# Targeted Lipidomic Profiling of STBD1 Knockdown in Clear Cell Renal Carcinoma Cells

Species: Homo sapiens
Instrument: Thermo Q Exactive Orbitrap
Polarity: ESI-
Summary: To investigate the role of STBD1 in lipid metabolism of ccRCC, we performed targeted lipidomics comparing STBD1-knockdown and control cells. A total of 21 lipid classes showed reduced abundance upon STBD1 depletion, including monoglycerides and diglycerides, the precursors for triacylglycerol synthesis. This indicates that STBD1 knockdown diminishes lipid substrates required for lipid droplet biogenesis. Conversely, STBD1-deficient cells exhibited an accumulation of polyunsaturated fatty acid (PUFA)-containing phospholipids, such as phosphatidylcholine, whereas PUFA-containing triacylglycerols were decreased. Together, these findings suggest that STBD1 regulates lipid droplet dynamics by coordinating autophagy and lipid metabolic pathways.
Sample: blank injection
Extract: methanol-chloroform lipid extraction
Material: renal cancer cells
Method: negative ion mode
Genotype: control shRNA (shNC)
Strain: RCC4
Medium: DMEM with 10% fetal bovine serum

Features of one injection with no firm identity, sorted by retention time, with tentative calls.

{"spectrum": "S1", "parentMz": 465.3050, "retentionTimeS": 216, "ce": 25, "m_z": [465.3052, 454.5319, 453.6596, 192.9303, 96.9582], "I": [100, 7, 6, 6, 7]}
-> Best ion formula, uncertain: C27H45O4S-.

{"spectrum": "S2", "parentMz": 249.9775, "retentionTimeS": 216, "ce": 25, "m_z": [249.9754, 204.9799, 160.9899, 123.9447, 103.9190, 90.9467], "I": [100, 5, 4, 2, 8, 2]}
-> Likely inorganic or metal-containing ion. A better scan would help confirm this. Confidence 0.78.

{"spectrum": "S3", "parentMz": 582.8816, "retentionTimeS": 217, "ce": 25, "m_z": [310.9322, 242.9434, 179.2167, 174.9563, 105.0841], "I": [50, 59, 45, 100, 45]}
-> Likely inorganic or metal-containing ion. Confidence 0.65.

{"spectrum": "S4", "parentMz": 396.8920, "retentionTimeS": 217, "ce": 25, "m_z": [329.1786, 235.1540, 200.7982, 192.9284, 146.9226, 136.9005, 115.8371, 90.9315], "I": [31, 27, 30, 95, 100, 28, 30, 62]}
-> Likely inorganic or metal-containing ion. A better scan would help confirm this. Confidence 0.78.

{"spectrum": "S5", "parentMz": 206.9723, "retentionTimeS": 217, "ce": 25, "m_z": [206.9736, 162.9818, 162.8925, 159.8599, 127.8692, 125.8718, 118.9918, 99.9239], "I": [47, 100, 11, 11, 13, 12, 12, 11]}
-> Likely inorganic or metal-containing ion. Confidence 0.80.

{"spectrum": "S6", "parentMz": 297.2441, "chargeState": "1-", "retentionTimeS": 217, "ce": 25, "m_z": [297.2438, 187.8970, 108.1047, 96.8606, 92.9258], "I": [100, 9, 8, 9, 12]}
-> Best ion formula, uncertain: C18H33O3-. A better scan would help confirm this.

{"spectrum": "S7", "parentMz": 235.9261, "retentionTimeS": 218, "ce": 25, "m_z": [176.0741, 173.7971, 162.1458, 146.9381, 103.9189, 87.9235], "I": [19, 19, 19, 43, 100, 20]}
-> Likely inorganic or metal-containing ion. Confidence 0.80.

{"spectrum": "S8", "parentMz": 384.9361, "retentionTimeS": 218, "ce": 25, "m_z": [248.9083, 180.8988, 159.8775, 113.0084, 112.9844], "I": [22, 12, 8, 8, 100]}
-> Likely inorganic or metal-containing ion. Confidence 0.65.

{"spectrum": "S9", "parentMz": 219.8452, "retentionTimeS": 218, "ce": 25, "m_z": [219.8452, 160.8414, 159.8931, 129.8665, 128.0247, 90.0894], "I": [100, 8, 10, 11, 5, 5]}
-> Likely inorganic or metal-containing ion. Confidence 0.65.

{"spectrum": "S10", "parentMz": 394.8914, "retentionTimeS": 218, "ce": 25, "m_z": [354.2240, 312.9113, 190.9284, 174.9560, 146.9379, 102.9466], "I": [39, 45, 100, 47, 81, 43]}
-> Likely inorganic or metal-containing ion. Confidence 0.80.

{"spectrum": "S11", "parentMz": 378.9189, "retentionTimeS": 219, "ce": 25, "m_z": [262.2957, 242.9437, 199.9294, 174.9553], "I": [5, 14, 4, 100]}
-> Likely inorganic or metal-containing ion. Confidence 0.65.

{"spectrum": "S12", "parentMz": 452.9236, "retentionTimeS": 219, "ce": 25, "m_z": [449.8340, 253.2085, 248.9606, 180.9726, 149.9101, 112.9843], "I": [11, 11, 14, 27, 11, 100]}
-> Likely inorganic or metal-containing ion. Confidence 0.80.

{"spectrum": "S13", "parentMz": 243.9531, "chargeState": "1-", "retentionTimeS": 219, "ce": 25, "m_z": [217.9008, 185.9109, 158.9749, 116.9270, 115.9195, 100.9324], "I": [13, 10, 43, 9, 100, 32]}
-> Likely inorganic or metal-containing ion. Confidence 0.80.

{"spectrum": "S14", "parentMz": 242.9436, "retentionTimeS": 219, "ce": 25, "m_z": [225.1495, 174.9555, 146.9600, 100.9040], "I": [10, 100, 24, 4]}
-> Likely inorganic or metal-containing ion. A better scan would help confirm this. Confidence 0.78.

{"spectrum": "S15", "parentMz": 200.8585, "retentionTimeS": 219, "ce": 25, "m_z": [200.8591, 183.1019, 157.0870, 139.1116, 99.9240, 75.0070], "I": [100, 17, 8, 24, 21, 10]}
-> Likely inorganic or metal-containing ion. A better scan would help confirm this. Confidence 0.78. The spectrum may be mixed.
